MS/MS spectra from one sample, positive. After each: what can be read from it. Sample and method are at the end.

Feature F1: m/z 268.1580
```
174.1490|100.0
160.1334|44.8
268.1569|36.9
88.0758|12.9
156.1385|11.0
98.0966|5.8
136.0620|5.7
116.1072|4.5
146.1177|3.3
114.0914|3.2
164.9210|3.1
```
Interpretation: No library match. Ranked ion formulas (unconfirmed): C11H26NO4S+ 0.77. Top candidate: [M+H]+ of C11H25NO4S. If C11H26NO4S+: fragment formulas: 174.1490 C9H20NO2+, 160.1334 C8H18NO2+, 156.1385 C9H18NO+, 116.1072 C6H14NO+, 98.0966 C6H12N+, 88.0758 C4H10NO+. It comes off at 46 s.

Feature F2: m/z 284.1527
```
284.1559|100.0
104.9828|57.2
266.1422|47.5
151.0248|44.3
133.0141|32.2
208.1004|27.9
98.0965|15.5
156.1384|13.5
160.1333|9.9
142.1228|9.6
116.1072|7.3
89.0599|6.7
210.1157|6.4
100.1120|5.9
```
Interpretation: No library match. No confident formula. Mass differences fit H2O to 266.1422. Fragments with one fitting formula: 160.1333 C8H18NO2+, 156.1384 C9H18NO+, 142.1228 C8H16NO+, 116.1072 C6H14NO+, 100.1120 C6H14N+, 98.0965 C6H12N+, 89.0599 C4H9O2+. It comes off at 46 s.

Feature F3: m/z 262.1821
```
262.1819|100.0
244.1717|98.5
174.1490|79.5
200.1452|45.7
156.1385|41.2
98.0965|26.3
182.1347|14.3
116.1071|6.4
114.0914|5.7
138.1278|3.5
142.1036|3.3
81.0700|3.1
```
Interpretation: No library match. No confident formula. Mass differences fit H2O to 244.1717. Fragments with one fitting formula: 174.1490 C9H20NO2+, 156.1385 C9H18NO+, 116.1071 C6H14NO+, 114.0914 C6H12NO+, 98.0965 C6H12N+. It comes off at 47 s.

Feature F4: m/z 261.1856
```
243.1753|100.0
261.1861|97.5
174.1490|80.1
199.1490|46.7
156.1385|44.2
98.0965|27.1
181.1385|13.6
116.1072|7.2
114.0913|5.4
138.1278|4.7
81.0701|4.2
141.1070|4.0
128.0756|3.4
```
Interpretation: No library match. No confident formula. Mass differences fit H2O to 243.1753. Fragments with one fitting formula: 98.0965 C6H12N+. It comes off at 47 s.

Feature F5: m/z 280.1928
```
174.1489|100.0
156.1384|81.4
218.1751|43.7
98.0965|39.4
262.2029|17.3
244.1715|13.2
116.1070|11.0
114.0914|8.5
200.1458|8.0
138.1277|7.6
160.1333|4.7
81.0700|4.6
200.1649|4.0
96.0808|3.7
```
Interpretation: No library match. No confident formula. Mass differences fit 2 H2O to 244.1715. Fragments with one fitting formula: 174.1489 C9H20NO2+, 156.1384 C9H18NO+, 116.1070 C6H14NO+. It comes off at 48 s.

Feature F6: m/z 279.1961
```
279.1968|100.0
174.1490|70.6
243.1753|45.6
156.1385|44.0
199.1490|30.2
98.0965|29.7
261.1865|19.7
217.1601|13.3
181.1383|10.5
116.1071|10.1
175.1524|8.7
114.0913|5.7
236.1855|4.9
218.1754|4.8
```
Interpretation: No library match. No confident formula. Mass differences fit H2O to 261.1865, 2 H2O to 243.1753. Fragments with one fitting formula: 156.1385 C9H18NO+, 116.1071 C6H14NO+, 114.0913 C6H12NO+, 98.0965 C6H12N+. It comes off at 49 s.

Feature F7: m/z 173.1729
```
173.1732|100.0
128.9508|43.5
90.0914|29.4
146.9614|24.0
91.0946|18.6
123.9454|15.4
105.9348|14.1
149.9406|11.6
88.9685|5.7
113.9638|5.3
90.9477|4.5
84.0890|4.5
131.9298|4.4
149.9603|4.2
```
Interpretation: The ion is C10H22NO+. The selected precursor is its M+1 isotope peak. It comes off at 50 s.

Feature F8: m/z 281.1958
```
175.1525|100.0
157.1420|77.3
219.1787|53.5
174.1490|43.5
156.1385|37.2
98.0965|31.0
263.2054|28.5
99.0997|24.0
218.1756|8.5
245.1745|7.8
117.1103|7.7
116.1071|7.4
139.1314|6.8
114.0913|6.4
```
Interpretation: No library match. No confident formula. Fragments with one fitting formula: 174.1490 C9H20NO2+, 156.1385 C9H18NO+, 116.1071 C6H14NO+, 114.0913 C6H12NO+, 98.0965 C6H12N+. It comes off at 50 s.

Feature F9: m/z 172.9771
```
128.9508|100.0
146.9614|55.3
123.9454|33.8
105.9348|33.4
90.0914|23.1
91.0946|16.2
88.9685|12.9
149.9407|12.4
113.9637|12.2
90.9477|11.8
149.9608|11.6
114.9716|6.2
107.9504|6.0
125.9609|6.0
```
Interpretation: Reads as inorganic or metal-containing ion. Estimated probability 0.80. It comes off at 52 s.

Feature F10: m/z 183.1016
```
113.9638|100.0
125.0598|53.5 = C7H9O2+
165.0912|53.2 = C10H13O2+
137.0962|41.7 = C9H13O+
123.0805|39.6 = C8H11O+
131.9744|35.8
99.0441|28.1 = C5H7O2+
183.1008|26.3 = precursor
95.0856|24.7 = C7H11+
93.0700|21.4 = C7H9+
97.0649|20.7 = C6H9O+
141.9586|19.1
159.9693|18.8
156.1385|18.6
```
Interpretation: C10H15O3+; most likely C10H14O3 as [M+H]+. No structure assigned. Estimated probability 0.82. It comes off at 52 s.

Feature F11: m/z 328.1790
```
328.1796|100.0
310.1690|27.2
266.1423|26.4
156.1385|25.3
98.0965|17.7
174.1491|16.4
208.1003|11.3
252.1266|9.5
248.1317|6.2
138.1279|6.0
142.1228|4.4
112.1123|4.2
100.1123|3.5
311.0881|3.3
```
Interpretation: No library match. Ranked ion formulas (unconfirmed): C13H30NO6S+ 0.23. Mass differences fit H2O to 310.1690. Fragments with one fitting formula: 174.1491 C9H20NO2+, 156.1385 C9H18NO+, 142.1228 C8H16NO+, 138.1279 C9H16N+, 112.1123 C7H14N+, 100.1123 C6H14N+, 98.0965 C6H12N+. It comes off at 59 s.

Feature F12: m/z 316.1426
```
236.1858|100.0 = C11H26NO4+
174.1490|29.5 = C9H20NO2+
156.1385|16.7 = C9H18NO+
218.1752|16.4 = C11H24NO3+
98.0965|8.5 = C6H12N+
```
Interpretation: Tentative composition C11H26NO7S+. Likely class: Organic sulfuric acids and derivatives. Estimated probability 0.67. It comes off at 59 s.
Candidates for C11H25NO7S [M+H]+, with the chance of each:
- CC(O)CN(CC(C)O)CC(C)OCCOS(=O)(=O)O (in silico): 12%
- other: 88%

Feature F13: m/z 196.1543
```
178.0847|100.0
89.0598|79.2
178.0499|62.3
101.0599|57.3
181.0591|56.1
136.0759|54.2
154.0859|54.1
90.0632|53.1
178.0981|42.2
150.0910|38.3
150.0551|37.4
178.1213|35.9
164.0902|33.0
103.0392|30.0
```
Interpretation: Tentative composition C8H22NO4+. A better scan would help confirm this. It comes off at 61 s.

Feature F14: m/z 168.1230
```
89.0598|100.0 = C4H9O2+
151.0966|51.9 = C6H15O4+
133.0860|12.2 = C6H13O3+
107.0703|5.8 = C4H11O3+
126.0550|4.3
```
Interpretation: Likely Triethylene glycol, OCCOCCOCCO (C6H14O4, [M+NH4]+). Likely class: Organooxygen compounds. Estimated probability 0.81. It comes off at 62 s.
Candidates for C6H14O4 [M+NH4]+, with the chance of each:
- Triethylene glycol, OCCOCCOCCO: 81%
- other: 19%

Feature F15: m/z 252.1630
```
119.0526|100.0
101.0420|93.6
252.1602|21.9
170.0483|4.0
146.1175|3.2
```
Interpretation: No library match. Ranked ion formulas (unconfirmed): C11H26NO3S+ 0.85. Top candidate: [M+H]+ of C11H25NO3S. If C11H26NO3S+: peaks explained: 119.0526 C5H11OS+, 101.0420 C5H9S+. It comes off at 63 s.

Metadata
Source given for the study: environmental samples
MS platform: Q Exactive
Study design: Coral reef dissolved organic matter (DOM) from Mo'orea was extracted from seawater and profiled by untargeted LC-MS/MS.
Method: Q Exactive LC-MS/MS, PPL extract
Material: seawater DOM (PPL extract)
Setting: coral reef, Mo'orea
Project: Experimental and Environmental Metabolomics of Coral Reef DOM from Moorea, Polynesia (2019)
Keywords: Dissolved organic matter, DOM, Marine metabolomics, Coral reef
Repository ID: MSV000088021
